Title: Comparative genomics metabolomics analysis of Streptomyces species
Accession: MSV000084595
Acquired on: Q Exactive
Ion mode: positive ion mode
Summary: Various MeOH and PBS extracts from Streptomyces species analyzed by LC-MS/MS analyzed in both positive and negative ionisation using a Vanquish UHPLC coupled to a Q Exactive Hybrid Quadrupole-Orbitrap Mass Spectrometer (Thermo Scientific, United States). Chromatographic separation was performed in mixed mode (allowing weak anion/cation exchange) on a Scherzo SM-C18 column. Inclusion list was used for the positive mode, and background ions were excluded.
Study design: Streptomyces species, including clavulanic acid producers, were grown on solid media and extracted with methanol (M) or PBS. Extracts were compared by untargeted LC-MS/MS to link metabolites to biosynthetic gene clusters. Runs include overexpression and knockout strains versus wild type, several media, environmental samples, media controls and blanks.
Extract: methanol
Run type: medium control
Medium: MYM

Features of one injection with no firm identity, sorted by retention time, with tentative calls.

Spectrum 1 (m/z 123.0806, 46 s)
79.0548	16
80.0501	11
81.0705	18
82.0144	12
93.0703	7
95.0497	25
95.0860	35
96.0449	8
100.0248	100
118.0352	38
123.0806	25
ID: Ion formula probably C8H11O+. Another ion of the same compound would help confirm this.

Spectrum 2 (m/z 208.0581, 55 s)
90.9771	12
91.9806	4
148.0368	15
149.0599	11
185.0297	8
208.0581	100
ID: Ion formula C8H11NNaO4+; adduct and structure open. Another ion of the same compound would help confirm this.

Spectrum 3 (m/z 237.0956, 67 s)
70.0657	8 "C4H8N+"
84.0813	42 "C5H10N+"
95.0608	83 "C5H7N2+"
95.0862	8
97.0289	9 "C5H5O2+"
110.0604	20 "C6H8NO+"
110.0715	34 "C5H8N3+"
115.0870	8 "C5H11N2O+"
118.0866	27 "C5H12NO2+"
122.0602	7 "C7H8NO+"
122.0711	11 "C6H8N3+"
123.0555	14 "C6H7N2O+"
130.0865	12 "C6H12NO2+"
136.0868	11 "C7H10N3+"
149.0702	9 "C8H9N2O+ (H5N2NaO2 lost)"
149.1073	32
150.0552	12
151.0865	7 "C8H11N2O+ (H3N2NaO2 lost)"
176.9923	12
177.9955	13
180.0630	41 "C7H11NNaO3+ (CH3N3 lost)"
195.0028	69
195.0878	9 "C8H11N4O2+ (H3NaO lost)"
196.0063	100
203.0815	9
209.0905	7
221.0909	24
221.1285	11
ID: Likely formula C8H14N4O3 ([M+Na]+, ion C8H14N4NaO3+). Another ion of the same compound would help confirm this. Estimated probability 0.81.

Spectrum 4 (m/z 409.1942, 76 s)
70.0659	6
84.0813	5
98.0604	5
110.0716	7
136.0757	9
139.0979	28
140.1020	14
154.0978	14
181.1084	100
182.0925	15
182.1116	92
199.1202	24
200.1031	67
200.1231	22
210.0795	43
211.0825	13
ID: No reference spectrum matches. No confident formula. Fragments with one fitting formula: 154.0978 C7H12N3O+, 139.0979 C6H11N4+, 136.0757 C8H10NO+, 110.0716 C5H8N3+, 98.0604 C5H8NO+, 84.0813 C5H10N+.

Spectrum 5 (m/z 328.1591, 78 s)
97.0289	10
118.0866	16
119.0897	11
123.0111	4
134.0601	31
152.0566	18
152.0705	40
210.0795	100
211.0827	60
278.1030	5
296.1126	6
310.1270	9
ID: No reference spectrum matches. No confident formula. Fragments with one fitting formula: 152.0705 C8H10NO2+, 118.0866 C5H12NO2+, 97.0289 C5H5O2+.

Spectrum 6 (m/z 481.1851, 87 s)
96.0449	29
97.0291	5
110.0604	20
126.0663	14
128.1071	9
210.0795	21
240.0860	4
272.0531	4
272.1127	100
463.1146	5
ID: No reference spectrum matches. No confident formula. Fragments with one fitting formula: 128.1071 C7H14NO+, 126.0663 C5H8N3O+, 110.0604 C6H8NO+, 96.0449 C5H6NO+.

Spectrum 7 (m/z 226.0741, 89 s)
86.0605	2 "C4H8NO+"
100.0761	62 "C5H10NO+"
104.0709	3 "C4H10NO2+"
123.0112	10 "C3H7O3S+"
208.0636	3 "C7H14NO4S+ (H2O lost)"
209.0716	3
226.0742	100 "precursor"
ID: [M+H]+ of C7H15NO5S; best candidate, uncertain: 3-(4-oxidomorpholin-4-ium-4-yl)propane-1-sulfonic acid, O=S(=O)(O)CCC[N+]1([O-])CCOCC1. Estimated probability 0.56.
Chance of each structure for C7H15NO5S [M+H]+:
  3-(4-oxidomorpholin-4-ium-4-yl)propane-1-sulfonic acid, O=S(=O)(O)CCC[N+]1([O-])CCOCC1 56%
  not listed 44%

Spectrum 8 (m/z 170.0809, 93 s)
70.0658	27 "C4H8N+"
79.0219	43
81.0341	16 "C5H5O+ (C3H7NO2 lost)"
84.0450	44 "C4H6NO+ (C4H6O2 lost)"
84.0814	35 "C5H10N+ (C3H2O3 lost)"
85.0290	26 "C4H5O2+ (C4H7NO lost)"
88.0762	48 "C4H10NO+ (C4H2O2 lost)"
98.0606	17 "C5H8NO+ (C3H4O2 lost)"
102.0554	19 "C4H8NO2+ (C4H4O lost)"
107.9508	18
112.0397	22 "C5H6NO2+ (C3H6O lost)"
112.0760	16 "C6H10NO+ (C2H2O2 lost)"
114.0553	29 "C5H8NO2+ (C3H4O lost)"
116.9862	16
125.9611	41
126.0374	41
126.0553	38 "C6H8NO2+ (C2H4O lost)"
126.0915	54 "C7H12NO+ (CO2 lost)"
127.0393	69 "C6H7O3+ (C2H5N lost)"
128.0710	15 "C6H10NO2+ (C2H2O lost)"
130.9665	34
134.9967	17
144.0812	20
148.9771	100
149.0122	30
152.9897	19
154.0500	45 "C7H8NO3+ (CH4 lost)"
154.1227	45
ID: Ion formula probably C8H12NO3+. Estimated probability 0.56.

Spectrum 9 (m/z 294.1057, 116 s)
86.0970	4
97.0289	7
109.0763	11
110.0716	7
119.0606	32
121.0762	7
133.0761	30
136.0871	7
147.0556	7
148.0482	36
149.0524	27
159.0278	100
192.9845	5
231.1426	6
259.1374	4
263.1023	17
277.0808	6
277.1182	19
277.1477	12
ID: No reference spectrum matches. No confident formula. Mass differences fit C6H10O4 to 148.0482. Fragments with one fitting formula: 136.0871 C7H10N3+, 133.0761 C8H9N2+, 121.0762 C7H9N2+, 119.0606 C7H7N2+, 110.0716 C5H8N3+, 109.0763 C6H9N2+, 97.0289 C5H5O2+.

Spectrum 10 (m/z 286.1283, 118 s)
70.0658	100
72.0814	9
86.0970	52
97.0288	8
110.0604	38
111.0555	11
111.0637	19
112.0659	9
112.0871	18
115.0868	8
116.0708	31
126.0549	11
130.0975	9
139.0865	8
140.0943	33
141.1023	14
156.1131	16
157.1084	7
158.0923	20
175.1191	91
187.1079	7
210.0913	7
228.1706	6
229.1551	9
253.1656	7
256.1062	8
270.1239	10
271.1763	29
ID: Ion formula C13H20NO6+; adduct and structure open. This scan alone may not settle the call.

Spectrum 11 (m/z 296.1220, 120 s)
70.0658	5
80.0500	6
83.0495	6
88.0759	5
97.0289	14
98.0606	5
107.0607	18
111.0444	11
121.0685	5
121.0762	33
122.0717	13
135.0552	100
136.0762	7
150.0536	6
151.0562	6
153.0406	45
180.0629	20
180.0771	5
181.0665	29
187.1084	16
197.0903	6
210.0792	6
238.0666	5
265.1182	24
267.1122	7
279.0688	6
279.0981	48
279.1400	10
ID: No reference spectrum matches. No confident formula. Fragments with one fitting formula: 136.0762 C8H10NO+, 122.0717 C6H8N3+, 121.0762 C7H9N2+, 111.0444 C6H7O2+, 107.0607 C6H7N2+, 97.0289 C5H5O2+, 88.0759 C4H10NO+, 83.0495 C5H7O+, 80.0500 C5H6N+.

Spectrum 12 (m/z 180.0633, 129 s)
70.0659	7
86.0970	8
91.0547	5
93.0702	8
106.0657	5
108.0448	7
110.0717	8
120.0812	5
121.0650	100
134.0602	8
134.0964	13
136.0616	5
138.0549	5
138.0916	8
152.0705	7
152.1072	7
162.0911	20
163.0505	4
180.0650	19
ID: Ion formula probably C7H11NNaO3+. Another ion of the same compound would help confirm this.

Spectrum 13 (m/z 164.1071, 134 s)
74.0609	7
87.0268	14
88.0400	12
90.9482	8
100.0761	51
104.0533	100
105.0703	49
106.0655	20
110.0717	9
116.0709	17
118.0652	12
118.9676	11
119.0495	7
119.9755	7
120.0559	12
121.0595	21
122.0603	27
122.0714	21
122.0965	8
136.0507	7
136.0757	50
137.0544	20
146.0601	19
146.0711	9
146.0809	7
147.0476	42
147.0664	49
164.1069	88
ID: Ion formula C10H14NO+; adduct and structure open. This scan alone may not settle the call.

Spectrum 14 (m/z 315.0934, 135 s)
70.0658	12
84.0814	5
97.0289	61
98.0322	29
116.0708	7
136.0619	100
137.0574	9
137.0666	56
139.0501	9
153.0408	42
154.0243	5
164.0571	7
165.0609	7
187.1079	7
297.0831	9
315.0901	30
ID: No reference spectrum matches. No confident formula. Mass differences fit C6H10O5 to 153.0408. Fragments with one fitting formula: 164.0571 C6H6N5O+, 139.0501 C6H7N2O2+, 136.0619 C5H6N5+, 116.0708 C5H10NO2+, 97.0289 C5H5O2+. Commonly read as 136.0619 (protonated adenine), though other structures fit.

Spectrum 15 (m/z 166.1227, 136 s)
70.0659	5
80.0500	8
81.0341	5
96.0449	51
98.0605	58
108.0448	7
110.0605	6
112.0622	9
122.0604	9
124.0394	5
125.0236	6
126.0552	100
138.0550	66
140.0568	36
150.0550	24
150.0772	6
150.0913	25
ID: Ion formula probably C10H16NO+. Much of the strong signal is not assigned to this ion.

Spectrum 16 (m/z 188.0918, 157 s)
71.0498	31 "C4H7O+"
72.0451	7 "C3H6NO+"
90.0555	14 "C3H8NO2+ (C5H6O2 lost)"
100.0761	8 "C5H10NO+ (C3H4O3 lost)"
128.0707	100 "C6H10NO2+ (C2H4O2 lost)"
142.1226	7
160.0968	5 "C7H14NO3+ (CO lost)"
170.0812	7 "C8H12NO3+ (H2O lost)"
188.0921	14 "precursor"
ID: Likely formula C8H13NO4 ([M+H]+, ion C8H14NO4+). Estimated probability 0.74.

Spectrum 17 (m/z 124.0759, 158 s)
78.0344	4 "C5H4N+ (C2H6O lost)"
79.0549	1 "C6H7+ (CH3NO lost)"
80.0501	5 "C5H6N+ (C2H4O lost)"
81.0533	2
81.0579	1
96.0449	12 "C5H6NO+ (C2H4 lost)"
96.0812	2 "C6H10N+ (CO lost)"
97.0482	1
106.0291	2
107.0607	1
109.0526	4 "C6H7NO+•"
112.0397	1
124.0759	100 "precursor"
ID: Likely formula C7H9NO ([M+H]+, ion C7H10NO+). Estimated probability 0.87.

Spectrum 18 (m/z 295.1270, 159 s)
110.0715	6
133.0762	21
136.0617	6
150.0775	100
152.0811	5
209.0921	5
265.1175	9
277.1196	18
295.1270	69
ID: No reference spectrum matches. No confident formula. Fragments with one fitting formula: 150.0775 C6H8N5+, 136.0617 C5H6N5+, 133.0762 C8H9N2+, 110.0715 C5H8N3+.

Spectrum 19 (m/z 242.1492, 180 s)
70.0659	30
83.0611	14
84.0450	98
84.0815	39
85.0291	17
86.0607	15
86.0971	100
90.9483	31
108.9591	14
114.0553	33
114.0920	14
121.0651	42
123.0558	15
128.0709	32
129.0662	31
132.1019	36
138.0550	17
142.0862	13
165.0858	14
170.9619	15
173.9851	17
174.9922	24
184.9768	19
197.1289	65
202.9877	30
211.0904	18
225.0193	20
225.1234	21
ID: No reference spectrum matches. Ranked ion formulas (unconfirmed): C11H20N3O3+ 0.72. If right, neutral C11H19N3O3, [M+H]+. If C11H20N3O3+: main product ions: 225.1234 C11H17N2O3+, 197.1289 C10H17N2O2+, 142.0862 C7H12NO2+, 138.0550 C7H8NO2+, 132.1019 C6H14NO2+, 129.0662 C5H9N2O2+, 128.0709 C6H10NO2+, 123.0558 C6H7N2O+, 121.0651 C8H9O+, 114.0920 C6H12NO+, 114.0553 C5H8NO2+, 86.0971 C5H12N+, 86.0607 C4H8NO+, 85.0291 C4H5O2+, 84.0815 C5H10N+, 84.0450 C4H6NO+, 83.0611 C4H7N2+, 70.0659 C4H8N+. Mass differences fit NH3 to 225.1234, CH3NO to 197.1289.
